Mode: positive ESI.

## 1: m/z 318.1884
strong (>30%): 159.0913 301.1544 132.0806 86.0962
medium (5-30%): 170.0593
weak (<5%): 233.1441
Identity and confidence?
By mass alone: 132.0806 C9H10N+, 86.0962 C5H12N+. Often a marker: 86.0962 (leucine or isoleucine immonium); isomers are possible. It comes off at 271 s.

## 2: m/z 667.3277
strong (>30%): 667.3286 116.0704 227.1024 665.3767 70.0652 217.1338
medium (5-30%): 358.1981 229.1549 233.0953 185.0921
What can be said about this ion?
By mass alone: 116.0704 C5H10NO2+, 70.0652 C4H8N+. Often a marker: 70.0652 (proline immonium); isomers are possible. It comes off at 339 s.

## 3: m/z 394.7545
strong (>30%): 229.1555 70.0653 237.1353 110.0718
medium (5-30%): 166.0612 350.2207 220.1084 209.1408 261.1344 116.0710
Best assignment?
By mass alone: 116.0710 C5H10NO2+, 70.0653 C4H8N+. Often a marker: 70.0653 (proline immonium); isomers are possible. It comes off at 360 s.

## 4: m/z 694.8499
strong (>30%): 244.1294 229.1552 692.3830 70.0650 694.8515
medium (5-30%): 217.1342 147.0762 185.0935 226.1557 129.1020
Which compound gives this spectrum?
By mass alone: 147.0762 C5H11N2O3+, 70.0650 C4H8N+. Often a marker: 70.0650 (proline immonium); isomers are possible. It comes off at 372 s.

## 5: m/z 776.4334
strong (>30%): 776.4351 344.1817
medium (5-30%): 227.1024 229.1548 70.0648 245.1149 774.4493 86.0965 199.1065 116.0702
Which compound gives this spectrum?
By mass alone: 116.0702 C5H10NO2+, 86.0965 C5H12N+, 70.0648 C4H8N+. Often a marker: 86.0965 (leucine or isoleucine immonium), 70.0648 (proline immonium); isomers are possible. It comes off at 377 s.

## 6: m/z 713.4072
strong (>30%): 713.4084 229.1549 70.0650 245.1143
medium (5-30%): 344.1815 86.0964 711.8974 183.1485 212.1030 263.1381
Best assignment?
By mass alone: 86.0964 C5H12N+, 70.0650 C4H8N+. Often a marker: 86.0964 (leucine or isoleucine immonium), 70.0650 (proline immonium); isomers are possible. It comes off at 439 s.

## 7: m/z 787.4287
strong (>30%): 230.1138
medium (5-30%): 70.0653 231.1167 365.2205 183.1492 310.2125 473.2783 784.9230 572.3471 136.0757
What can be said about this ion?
By mass alone: 136.0757 C8H10NO+, 70.0653 C4H8N+. Often a marker: 70.0653 (proline immonium); isomers are possible. It comes off at 440 s.

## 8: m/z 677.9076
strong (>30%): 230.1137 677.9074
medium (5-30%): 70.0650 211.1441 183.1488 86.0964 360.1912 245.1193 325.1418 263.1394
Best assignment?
By mass alone: 86.0964 C5H12N+, 70.0650 C4H8N+. Often a marker: 70.0650 (proline immonium); isomers are possible. It comes off at 445 s.

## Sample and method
MS platform: impact II
Preparation in this study: Cultures extracted by ethyl acetate liquid-liquid or C18 SPE; dried extracts in 80% MeOH; Kinetex C18 UHPLC, water/MeCN with formic acid, Bruker Impact II Qq-TOF, positive ESI, data-dependent MS/MS.
Dose: 30 uM
Extract: C18 solid-phase extraction
Medium: LB
Run type: medium control
Time: 48 h
Data set: Burkholderia trimethoprim SCFM2vsLB
Keywords: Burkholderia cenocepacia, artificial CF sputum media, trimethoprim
